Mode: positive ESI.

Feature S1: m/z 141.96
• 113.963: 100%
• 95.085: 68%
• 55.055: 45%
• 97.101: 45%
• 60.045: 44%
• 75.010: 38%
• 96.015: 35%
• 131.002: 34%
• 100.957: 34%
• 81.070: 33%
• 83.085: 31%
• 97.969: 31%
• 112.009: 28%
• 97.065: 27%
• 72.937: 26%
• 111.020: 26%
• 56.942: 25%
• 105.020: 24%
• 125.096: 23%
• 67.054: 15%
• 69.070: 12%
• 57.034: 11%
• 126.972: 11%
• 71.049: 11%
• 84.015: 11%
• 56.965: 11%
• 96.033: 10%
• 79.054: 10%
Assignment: Likely iron adduct ion: FeC3H4NO2+. This scan alone may not settle the call. (p = 0.94). Retention 84 s.

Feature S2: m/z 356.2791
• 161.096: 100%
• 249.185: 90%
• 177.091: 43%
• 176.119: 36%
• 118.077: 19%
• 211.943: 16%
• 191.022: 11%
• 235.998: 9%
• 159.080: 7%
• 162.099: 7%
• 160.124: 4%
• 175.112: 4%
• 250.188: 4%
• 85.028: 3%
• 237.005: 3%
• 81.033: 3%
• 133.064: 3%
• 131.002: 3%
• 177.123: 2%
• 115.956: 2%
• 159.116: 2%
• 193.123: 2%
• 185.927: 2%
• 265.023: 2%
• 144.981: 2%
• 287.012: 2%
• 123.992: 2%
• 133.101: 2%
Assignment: No confident formula. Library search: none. Retention 84 s.

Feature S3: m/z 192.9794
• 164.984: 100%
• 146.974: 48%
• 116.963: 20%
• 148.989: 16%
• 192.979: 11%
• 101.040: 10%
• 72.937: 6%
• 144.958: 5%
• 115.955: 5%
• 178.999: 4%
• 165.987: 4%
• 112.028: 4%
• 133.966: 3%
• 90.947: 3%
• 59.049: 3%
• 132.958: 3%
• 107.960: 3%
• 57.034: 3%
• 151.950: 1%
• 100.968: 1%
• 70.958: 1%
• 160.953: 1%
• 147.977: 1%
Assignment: Likely inorganic or metal-containing ion. (p = 0.80). Retention 85 s.

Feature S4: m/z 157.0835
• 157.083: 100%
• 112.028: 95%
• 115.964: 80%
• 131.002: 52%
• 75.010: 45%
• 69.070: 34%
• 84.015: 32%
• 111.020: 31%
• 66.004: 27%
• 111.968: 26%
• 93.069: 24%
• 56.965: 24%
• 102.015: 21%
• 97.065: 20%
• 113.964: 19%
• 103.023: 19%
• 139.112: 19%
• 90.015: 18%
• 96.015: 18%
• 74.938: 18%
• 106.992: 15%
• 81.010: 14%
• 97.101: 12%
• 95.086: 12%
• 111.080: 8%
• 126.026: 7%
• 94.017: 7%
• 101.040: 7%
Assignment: No confident formula. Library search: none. Retention 87 s.

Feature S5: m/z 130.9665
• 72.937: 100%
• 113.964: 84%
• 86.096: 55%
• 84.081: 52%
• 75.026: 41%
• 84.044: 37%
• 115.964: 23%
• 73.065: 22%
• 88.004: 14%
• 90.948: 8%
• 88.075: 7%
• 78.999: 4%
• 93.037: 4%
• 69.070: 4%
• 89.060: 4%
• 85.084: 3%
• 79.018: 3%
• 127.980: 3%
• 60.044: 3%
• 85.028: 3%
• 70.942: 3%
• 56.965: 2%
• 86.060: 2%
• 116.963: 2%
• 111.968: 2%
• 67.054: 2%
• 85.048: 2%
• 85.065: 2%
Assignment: Likely iron adduct ion: FeC2H5NO2+. (p = 0.96). Retention 87 s.

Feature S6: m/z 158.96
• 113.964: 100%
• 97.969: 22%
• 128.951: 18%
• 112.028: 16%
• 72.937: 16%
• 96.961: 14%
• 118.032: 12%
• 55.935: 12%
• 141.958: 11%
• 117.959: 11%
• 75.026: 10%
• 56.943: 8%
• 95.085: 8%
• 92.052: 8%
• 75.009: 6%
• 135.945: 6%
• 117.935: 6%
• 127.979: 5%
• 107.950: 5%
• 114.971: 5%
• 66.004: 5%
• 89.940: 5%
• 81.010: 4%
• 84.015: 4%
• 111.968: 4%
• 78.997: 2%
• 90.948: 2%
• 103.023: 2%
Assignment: Likely inorganic or metal-containing ion. (p = 0.80). Retention 87 s.

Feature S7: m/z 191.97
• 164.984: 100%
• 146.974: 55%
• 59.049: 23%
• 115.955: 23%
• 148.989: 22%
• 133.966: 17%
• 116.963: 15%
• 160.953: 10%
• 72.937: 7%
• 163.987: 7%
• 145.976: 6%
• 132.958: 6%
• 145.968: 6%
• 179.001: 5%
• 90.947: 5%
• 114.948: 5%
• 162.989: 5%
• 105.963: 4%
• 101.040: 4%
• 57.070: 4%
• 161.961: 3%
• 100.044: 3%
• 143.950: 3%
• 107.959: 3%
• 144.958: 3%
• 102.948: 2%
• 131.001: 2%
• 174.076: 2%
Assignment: Likely inorganic or metal-containing ion. (p = 0.80). Retention 87 s.

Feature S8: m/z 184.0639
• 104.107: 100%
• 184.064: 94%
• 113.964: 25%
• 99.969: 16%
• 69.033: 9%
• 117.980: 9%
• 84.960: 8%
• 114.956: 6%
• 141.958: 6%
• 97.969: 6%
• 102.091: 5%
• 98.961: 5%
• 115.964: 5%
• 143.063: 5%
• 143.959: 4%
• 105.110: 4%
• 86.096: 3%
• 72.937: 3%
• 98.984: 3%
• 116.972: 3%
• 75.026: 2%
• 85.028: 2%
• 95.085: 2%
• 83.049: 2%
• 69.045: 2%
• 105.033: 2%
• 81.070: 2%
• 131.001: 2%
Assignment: Small ions: 104.107 C5H14NO+. Often a marker: 104.107 (choline); isomers are possible. No confident formula. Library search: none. Retention 88 s.

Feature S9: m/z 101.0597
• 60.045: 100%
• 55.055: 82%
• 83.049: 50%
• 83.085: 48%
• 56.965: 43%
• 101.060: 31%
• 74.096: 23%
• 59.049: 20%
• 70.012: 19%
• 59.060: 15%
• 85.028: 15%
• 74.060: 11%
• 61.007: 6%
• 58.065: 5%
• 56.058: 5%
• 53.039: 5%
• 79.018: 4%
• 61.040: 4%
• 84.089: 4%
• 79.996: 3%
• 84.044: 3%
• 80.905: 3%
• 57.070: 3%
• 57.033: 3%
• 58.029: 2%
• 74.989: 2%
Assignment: Small ions: 60.045 C2H6NO+, 59.060 C2H7N2+, 59.049 C3H7O+, 55.055 C4H7+. No confident formula. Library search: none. Retention 89 s.

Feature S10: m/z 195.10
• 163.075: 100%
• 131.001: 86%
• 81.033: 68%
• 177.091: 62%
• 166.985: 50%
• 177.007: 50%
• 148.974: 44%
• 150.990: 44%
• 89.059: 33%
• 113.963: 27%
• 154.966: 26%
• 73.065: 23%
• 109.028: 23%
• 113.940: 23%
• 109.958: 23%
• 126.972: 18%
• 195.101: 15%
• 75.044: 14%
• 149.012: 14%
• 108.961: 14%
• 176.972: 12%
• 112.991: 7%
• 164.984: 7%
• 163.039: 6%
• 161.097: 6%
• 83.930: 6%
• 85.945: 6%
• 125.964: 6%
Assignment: Small ions: 89.059 C4H9O2+, 75.044 C3H7O2+. Often a marker: 89.059 (polyethylene glycol unit); isomers are possible. No confident formula. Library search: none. Retention 89 s.

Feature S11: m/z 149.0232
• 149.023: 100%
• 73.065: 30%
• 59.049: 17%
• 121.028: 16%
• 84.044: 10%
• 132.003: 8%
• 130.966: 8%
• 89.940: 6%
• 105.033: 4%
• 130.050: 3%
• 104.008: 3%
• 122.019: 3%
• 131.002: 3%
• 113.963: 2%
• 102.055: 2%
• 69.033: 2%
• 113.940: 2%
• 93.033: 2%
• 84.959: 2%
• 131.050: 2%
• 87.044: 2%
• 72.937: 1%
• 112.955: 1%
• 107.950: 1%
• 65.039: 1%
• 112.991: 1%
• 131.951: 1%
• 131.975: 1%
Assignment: Small ions: 102.055 C4H8NO2+, 87.044 C4H7O2+. No confident formula. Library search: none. Retention 90 s.

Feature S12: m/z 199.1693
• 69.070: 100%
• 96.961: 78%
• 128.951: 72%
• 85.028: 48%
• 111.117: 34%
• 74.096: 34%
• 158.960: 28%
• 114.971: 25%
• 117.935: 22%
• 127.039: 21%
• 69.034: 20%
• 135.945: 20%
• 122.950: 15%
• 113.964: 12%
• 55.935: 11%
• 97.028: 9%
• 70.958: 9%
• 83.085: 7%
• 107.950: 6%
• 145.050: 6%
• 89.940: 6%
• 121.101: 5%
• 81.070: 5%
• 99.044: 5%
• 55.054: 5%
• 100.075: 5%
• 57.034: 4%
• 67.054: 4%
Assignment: Small ions: 111.117 C8H15+, 83.085 C6H11+, 69.070 C5H9+, 55.054 C4H7+. No confident formula. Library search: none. Retention 91 s.

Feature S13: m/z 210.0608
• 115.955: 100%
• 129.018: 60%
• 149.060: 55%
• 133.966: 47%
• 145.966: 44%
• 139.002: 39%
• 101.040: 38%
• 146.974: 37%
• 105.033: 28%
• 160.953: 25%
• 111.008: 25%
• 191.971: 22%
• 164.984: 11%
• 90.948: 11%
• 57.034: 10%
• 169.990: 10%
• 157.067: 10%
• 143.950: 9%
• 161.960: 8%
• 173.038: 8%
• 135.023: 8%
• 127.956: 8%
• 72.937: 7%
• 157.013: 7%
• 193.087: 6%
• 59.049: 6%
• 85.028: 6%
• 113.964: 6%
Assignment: Small ions: 57.034 C3H5O+. No confident formula. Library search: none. Retention 92 s.

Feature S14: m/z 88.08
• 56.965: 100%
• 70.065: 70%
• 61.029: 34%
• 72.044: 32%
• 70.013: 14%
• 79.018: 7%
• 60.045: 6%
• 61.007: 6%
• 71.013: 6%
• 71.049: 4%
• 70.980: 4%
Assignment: No confident formula. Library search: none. Retention 93 s.

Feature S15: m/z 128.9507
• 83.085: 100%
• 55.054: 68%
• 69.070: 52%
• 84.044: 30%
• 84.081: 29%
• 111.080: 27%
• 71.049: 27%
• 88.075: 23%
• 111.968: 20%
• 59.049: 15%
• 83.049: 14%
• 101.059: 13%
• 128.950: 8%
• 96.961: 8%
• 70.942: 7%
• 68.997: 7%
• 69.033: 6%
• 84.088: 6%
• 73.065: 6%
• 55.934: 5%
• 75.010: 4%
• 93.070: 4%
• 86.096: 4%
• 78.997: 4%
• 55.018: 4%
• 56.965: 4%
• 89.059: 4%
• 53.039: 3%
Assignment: No confident formula. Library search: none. Retention 93 s.

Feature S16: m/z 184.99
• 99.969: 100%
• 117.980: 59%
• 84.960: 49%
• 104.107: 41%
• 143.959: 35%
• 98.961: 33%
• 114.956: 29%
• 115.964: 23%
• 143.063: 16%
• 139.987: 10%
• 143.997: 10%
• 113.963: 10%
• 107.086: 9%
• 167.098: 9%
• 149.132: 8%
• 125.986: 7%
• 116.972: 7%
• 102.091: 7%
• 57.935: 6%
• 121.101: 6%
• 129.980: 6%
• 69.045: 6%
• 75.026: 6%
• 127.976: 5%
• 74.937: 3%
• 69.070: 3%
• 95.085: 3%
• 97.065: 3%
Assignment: Likely inorganic or metal-containing ion. (p = 0.80). Retention 93 s.

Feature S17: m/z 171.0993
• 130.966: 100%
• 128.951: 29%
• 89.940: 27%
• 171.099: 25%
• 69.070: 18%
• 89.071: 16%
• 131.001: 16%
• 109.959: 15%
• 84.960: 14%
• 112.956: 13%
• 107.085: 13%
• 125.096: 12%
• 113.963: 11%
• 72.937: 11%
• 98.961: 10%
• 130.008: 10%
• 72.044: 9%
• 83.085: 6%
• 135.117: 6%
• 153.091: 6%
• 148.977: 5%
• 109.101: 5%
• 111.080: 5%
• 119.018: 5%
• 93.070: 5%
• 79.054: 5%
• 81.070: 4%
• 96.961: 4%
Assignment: No confident formula. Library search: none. Retention 93 s.

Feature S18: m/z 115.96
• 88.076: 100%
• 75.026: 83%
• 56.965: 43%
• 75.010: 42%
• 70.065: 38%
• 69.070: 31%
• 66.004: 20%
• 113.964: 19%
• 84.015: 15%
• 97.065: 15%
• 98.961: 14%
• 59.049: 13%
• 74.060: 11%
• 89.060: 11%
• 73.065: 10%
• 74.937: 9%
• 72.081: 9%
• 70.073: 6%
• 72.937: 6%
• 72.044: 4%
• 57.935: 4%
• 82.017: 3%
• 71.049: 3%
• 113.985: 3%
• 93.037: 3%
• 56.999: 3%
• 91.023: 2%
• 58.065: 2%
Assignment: No confident formula. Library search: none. Retention 93 s.

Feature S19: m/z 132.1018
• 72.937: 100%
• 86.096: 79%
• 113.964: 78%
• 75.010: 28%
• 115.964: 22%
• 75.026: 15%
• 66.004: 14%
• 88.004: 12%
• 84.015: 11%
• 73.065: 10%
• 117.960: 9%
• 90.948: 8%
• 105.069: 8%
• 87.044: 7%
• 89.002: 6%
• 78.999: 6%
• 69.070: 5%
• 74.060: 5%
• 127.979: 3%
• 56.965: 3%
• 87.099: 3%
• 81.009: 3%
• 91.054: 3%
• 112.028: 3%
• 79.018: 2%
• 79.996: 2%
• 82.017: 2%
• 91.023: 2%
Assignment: Small ions: 87.044 C4H7O2+, 86.096 C5H12N+, 74.060 C3H8NO+, 69.070 C5H9+. Often a marker: 86.096 (leucine or isoleucine immonium); isomers are possible. No confident formula. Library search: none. Retention 94 s.

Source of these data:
Listed for the study as a whole: Bacteria, Fungi
Instrument: Q Exactive Plus
Sample: method: reverse phase LC-MS/MS, Q Exactive Plus; extract: ethanol swab extract; material: surface swab extract (ethanol) of wetted wood coupon
Title: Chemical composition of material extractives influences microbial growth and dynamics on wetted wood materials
